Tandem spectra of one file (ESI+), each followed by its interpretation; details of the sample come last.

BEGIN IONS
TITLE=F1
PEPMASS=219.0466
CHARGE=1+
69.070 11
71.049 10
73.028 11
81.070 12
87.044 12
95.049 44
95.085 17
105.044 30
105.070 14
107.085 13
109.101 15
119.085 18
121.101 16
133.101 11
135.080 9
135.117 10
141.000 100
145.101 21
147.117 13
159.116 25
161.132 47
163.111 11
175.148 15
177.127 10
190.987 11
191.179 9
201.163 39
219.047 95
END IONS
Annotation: C12H10O2S, seen as [M+H]+; assigned to Diphenylsulfone, O=S(=O)(c1ccccc1)c1ccccc1. RT 21.9 min.

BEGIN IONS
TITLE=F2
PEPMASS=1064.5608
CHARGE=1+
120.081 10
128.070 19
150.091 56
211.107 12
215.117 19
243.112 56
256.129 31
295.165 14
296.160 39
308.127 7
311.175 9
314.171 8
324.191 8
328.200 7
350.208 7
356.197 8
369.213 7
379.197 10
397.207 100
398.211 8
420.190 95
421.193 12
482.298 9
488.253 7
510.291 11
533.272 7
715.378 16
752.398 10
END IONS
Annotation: Small ions: 150.091 C9H12NO+, 128.070 C6H10NO2+, 120.081 C8H10N+. RT 21.8 min.

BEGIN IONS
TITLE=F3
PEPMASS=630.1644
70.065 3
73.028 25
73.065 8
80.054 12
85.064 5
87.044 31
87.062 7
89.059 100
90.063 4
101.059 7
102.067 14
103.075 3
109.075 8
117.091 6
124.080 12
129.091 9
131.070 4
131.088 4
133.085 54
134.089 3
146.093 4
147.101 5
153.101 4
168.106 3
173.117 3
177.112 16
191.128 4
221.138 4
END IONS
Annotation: Formula candidates: C26H32NO17+ (score 0.89, explains 77%). If right, neutral C26H28O17, [M+NH4]+. Under C26H32NO17+: assigned ions: 177.112 C8H17O4+, 147.101 C7H15O3+, 133.085 C6H13O3+, 131.070 C6H11O3+, 129.091 C7H13O2+, 117.091 C6H13O2+, 101.059 C5H9O2+, 89.059 C4H9O2+, 87.044 C4H7O2+, 85.064 C5H9O+, 73.065 C4H9O+, 73.028 C3H5O2+. RT 21.9 min.

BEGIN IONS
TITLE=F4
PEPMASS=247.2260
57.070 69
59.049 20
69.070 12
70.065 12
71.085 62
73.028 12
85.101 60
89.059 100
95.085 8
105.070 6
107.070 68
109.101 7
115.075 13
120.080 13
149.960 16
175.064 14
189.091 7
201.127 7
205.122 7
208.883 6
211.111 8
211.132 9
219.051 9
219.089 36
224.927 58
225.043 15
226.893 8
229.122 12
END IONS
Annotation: Small ions: 107.070 C4H11O3+, 89.059 C4H9O2+, 85.101 C6H13+, 71.085 C5H11+, 59.049 C3H7O+, 57.070 C4H9+. RT 21.9 min.

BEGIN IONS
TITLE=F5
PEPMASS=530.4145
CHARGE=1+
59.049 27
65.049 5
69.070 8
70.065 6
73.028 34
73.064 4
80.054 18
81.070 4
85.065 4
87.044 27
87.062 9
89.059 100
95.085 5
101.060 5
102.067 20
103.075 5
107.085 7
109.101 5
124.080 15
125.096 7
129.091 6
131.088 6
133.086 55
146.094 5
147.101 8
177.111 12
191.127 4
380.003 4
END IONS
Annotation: Formula candidates: C28H56N3O6+ (score 0.17, explains 83%). Small ions: 147.101 C7H15O3+, 133.086 C6H13O3+, 129.091 C7H13O2+, 125.096 C8H13O+, 107.085 C8H11+, 101.060 C5H9O2+, 95.085 C7H11+, 89.059 C4H9O2+, 87.044 C4H7O2+, 73.028 C3H5O2+, 70.065 C4H8N+, 69.070 C5H9+, 59.049 C3H7O+. RT 21.9 min.

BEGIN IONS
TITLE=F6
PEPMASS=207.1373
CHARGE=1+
57.033 5 C3H5O+
57.070 1
59.049 21 C3H7O+
73.028 1
73.065 100 C4H9O+
74.068 2
89.940 1
117.091 1
118.966 2
130.966 20
131.106 4
131.950 10
132.945 2
148.977 2
149.096 1
149.961 2
162.956 2
179.000 1
179.971 2
189.127 1
207.137 3 C13H19O2+ precursor
END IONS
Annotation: Ion formula probably C13H19O2+. (p = 0.84). RT 21.8 min.

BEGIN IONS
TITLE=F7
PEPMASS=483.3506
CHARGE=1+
55.054 4 C4H7+
57.033 17 C3H5O+
59.049 100 C3H7O+
60.052 3
69.070 14 C5H9+
71.049 3
73.065 6 C4H9O+
81.070 19 C6H9+
83.085 8 C6H11+
85.064 24 C5H9O+
87.044 6 C4H7O2+
89.059 5 C4H9O2+
97.064 8 C6H9O+
99.080 88 C6H11O+
100.083 3
101.059 4 C5H9O2+
101.096 3
113.059 3
115.075 12 C6H11O2+
117.091 35 C6H13O2+
127.111 6 C8H15O+
141.127 3
143.106 16 C8H15O2+
155.106 11 C9H15O2+
157.122 23 C9H17O2+
175.132 8 C9H19O3+
215.164 8 C12H23O3+
233.174 3
END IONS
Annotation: [M+H]+ of C24H50O9; probably PPG (8), CC(O)COC(C)COC(C)COC(C)COC(C)COC(C)COC(C)COC(C)CO or a near isomer. (p = 0.75). RT 21.9 min.

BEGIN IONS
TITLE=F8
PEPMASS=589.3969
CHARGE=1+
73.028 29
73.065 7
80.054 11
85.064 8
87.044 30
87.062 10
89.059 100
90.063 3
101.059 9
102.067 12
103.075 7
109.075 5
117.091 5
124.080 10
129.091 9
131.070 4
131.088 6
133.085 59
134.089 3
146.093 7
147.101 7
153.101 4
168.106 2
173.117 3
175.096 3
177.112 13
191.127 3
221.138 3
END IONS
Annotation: Small ions: 147.101 C7H15O3+, 133.085 C6H13O3+, 129.091 C7H13O2+, 117.091 C6H13O2+, 103.075 C5H11O2+, 101.059 C5H9O2+, 89.059 C4H9O2+, 87.044 C4H7O2+, 85.064 C5H9O+, 73.065 C4H9O+, 73.028 C3H5O2+. RT 21.9 min.

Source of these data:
Sample origin: Archangium primigenium
Instrument: Orbitrap Fusion
Method: Orbitrap Fusion
Title: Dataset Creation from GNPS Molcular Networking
Tags: Archangium
